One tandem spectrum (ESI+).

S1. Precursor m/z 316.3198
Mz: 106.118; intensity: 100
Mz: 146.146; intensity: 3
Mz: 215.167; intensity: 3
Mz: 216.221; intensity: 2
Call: Best ion formula, uncertain: C19H42NO2+. A better scan would help confirm this. Some main peaks are unassigned, so the spectrum may be mixed. Eluted at 11.3 min.

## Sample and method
Organism or sample type: Homo sapiens
Acquired on: LTQ Orbitrap Velos (Thermo Scientific)
Preparation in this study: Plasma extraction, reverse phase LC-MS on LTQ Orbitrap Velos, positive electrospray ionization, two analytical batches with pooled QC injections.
Sample: material: maternal plasma
Data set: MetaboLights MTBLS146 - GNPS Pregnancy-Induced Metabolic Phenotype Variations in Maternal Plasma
